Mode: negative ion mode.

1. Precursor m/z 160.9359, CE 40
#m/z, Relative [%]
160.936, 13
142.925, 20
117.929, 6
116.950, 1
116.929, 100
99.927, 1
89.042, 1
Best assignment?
Likely inorganic or metal-containing ion. RT = 16.2 min

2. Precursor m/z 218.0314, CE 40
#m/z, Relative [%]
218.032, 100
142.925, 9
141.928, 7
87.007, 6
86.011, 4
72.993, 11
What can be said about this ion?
Likely inorganic or metal-containing ion. This scan alone may not settle the call. RT = 16.2 min

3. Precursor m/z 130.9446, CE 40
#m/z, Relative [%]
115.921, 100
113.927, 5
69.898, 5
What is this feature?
Likely inorganic or metal-containing ion. This scan alone may not settle the call. RT = 16.3 min

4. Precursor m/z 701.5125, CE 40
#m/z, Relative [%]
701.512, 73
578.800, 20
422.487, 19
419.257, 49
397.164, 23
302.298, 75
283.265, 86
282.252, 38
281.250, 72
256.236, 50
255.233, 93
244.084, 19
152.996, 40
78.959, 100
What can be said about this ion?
Probably PA 36:1, C39H75O8P, as [M-H]-. The spectrum may be mixed. RT = 16.3 min.
Fragment ions: 78.959 O3P- | 152.996 C3H6O5P- | 255.233 C16H31O2- | 281.250 C18H33O2- | 283.265 C18H35O2- | 302.298 C22H38-• | 419.257 C21H40O6P- | 701.512 precursor

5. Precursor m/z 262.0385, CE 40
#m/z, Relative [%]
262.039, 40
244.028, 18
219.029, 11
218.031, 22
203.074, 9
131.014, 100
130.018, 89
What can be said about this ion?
Likely metal adduct ion. RT = 16.3 min

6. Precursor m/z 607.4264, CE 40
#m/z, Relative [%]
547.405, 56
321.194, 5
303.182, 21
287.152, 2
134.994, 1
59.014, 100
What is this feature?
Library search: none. Formula: undetermined. Neutral losses: C2H4O2 to 547.405. RT = 16.3 min

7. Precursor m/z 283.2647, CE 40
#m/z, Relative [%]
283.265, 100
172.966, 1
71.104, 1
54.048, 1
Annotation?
Tentative composition C18H35O2-. This scan alone may not settle the call. RT = 16.3 min

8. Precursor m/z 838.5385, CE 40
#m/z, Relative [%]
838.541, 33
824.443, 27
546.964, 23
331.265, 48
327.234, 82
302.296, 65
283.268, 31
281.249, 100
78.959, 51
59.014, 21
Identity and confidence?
Tentatively the lipid PE 44:10 (C49H78NO8P, [M-H]-). This scan alone may not settle the call. RT = 16.3 min.
Fragment ions: 59.014 C2H3O2- | 78.959 O3P- | 281.249 C18H33O2- | 327.234 C22H31O2- | 331.265 C22H35O2- | 838.541 precursor

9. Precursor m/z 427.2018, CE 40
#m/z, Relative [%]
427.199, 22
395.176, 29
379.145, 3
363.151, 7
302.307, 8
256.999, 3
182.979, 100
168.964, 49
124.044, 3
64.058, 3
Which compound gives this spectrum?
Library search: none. Candidate ion formulas, none certain: C18H35O9S- (score 0.32, explains 69%). Neutral losses: CH4O to 395.176. RT = 16.3 min

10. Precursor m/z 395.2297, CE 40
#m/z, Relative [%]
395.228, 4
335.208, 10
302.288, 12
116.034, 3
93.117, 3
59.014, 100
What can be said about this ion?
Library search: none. Candidate ion formulas, none certain: C18H35O9- (score 0.83, explains 65%). If C18H35O9-: fragments: 335.208 C16H31O7-, 59.014 C2H3O2-. RT = 16.3 min

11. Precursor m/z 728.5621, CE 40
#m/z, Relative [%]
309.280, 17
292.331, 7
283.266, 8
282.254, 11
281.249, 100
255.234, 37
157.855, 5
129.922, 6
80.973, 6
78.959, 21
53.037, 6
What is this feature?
Ion C41H79NO7P-, likely [M-H]- of C41H80NO7P; structure open. RT = 16.4 min.
Fragment ions: 78.959 O3P- | 255.234 C16H31O2- | 281.249 C18H33O2- | 309.280 C20H37O2-

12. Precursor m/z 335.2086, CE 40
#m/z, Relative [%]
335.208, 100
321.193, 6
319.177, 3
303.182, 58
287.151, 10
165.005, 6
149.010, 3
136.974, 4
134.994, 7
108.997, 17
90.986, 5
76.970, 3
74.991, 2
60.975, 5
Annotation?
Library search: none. Candidate ion formulas, none certain: C16H31O7- (score 0.64, explains 38%). If C16H31O7-: main product ions: 321.193 C15H29O7-, 319.177 C15H27O7-, 303.182 C15H27O6-, 287.151 C14H23O6-, 165.005 C4H5O7-, 149.010 C4H5O6-, 136.974 C2HO7-, 134.994 C3H3O6-. Neutral losses: CH4O to 303.182. RT = 16.4 min

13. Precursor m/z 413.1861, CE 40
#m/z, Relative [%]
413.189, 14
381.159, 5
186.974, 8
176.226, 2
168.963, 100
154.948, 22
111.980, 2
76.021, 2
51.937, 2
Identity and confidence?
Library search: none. Candidate ion formulas, none certain: C17H33O9S- (score 0.14, explains 48%). RT = 16.4 min

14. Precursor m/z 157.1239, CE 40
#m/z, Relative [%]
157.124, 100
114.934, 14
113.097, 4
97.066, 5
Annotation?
Ion C9H17O2-, likely [M-H]- of C9H18O2; structure open. RT = 16.4 min

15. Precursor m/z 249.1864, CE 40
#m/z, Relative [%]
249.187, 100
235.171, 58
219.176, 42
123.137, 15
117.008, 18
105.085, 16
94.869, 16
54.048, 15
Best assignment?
Tentative composition C16H25O2-. RT = 16.4 min.
Fragment ions: 219.176 C15H23O- (CH2O lost) | 235.171 C15H23O2- (CH2 lost) | 249.187 precursor

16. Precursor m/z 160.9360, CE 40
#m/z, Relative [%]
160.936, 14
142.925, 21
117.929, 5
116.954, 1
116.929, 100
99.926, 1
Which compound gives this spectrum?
Likely inorganic or metal-containing ion. RT = 16.4 min

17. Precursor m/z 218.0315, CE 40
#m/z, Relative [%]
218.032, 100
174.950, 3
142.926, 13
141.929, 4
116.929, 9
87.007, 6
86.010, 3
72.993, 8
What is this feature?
Likely inorganic or metal-containing ion. This scan alone may not settle the call. RT = 16.4 min

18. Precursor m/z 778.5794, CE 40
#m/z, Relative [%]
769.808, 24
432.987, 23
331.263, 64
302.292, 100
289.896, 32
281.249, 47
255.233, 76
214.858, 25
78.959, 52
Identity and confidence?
Tentative composition C45H81NO7P-. This scan alone may not settle the call. RT = 16.4 min

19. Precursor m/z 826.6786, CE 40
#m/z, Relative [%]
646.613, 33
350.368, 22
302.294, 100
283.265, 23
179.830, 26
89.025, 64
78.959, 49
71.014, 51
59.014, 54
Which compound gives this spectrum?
Tentative composition C48H92NO9-. This scan alone may not settle the call. RT = 16.4 min

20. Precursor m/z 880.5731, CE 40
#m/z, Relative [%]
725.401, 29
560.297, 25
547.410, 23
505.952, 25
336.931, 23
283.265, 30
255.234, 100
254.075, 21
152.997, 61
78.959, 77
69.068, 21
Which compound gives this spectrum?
Tentatively the lipid PS 42:5;O (C48H84NO11P, [M-H]-). RT = 16.4 min.
Fragment ions: 78.959 O3P- | 152.997 C3H6O5P- | 255.234 C16H31O2- | 283.265 C18H35O2-

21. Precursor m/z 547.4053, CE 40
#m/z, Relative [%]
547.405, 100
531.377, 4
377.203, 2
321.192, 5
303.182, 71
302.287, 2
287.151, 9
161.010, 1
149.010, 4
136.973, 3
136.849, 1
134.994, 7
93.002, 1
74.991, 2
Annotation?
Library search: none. Candidate ion formulas, none certain: C30H59O6S- (score 0.40, explains 54%). RT = 16.4 min

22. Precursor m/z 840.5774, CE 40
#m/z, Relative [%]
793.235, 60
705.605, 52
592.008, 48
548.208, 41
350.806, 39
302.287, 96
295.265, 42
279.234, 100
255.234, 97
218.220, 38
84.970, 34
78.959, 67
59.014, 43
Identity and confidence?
Tentative composition C46H83NO10P-. This scan alone may not settle the call. RT = 16.5 min.
Fragment ions: 59.014 C2H3O2- | 78.959 O3P- | 255.234 C16H31O2- | 279.234 C18H31O2- | 295.265 C19H35O2- | 705.605 C44H81O6-

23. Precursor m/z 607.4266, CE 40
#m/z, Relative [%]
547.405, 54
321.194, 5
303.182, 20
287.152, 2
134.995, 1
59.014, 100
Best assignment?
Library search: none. Formula: undetermined. Neutral losses: C2H4O2 to 547.405. RT = 16.5 min

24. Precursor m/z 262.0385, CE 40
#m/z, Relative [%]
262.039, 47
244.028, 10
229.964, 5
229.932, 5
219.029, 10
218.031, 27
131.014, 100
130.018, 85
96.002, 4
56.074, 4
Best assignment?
Likely metal adduct ion. RT = 16.5 min

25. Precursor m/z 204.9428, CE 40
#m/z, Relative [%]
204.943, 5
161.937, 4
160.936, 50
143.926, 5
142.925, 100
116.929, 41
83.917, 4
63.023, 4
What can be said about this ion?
Likely inorganic or metal-containing ion. The spectrum may be mixed. RT = 16.5 min

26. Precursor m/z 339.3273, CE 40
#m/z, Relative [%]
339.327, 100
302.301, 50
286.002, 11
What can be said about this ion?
Composition C22H43O2-; not identified further. This scan alone may not settle the call. RT = 16.5 min

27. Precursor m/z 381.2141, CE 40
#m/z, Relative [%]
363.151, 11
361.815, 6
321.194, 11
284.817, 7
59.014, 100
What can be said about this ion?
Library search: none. Candidate ion formulas, none certain: C17H33O9- (score 0.45, explains 46%). RT = 16.5 min

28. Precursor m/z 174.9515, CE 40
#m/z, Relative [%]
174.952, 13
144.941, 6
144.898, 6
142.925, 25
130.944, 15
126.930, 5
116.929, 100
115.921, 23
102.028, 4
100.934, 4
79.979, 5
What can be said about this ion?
Likely inorganic or metal-containing ion. The spectrum may be mixed. RT = 16.5 min

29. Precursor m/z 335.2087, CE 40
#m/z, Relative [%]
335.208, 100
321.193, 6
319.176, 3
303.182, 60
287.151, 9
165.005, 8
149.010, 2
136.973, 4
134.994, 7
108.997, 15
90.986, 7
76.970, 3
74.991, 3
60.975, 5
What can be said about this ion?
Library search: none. Candidate ion formulas, none certain: C16H31O7- (score 0.89, explains 50%). The first would be C16H32O7 as [M-H]-. If C16H31O7-: fragment formulas: 321.193 C15H29O7-, 303.182 C15H27O6-, 287.151 C14H23O6-, 165.005 C4H5O7-, 136.973 C2HO7-, 134.994 C3H3O6-. Neutral losses: CH4O to 303.182. RT = 16.5 min

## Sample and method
Organism: Mus musculus
Instrument: Thermo Q Exactive HF hybrid Orbitrap
Material: anterior cingulate cortex
Genotype: wild type
Strain: FVB129 (wild-type control for FMR1)
Run details: treatment: WT; sample source: Anterior Cingulate Cortex
Data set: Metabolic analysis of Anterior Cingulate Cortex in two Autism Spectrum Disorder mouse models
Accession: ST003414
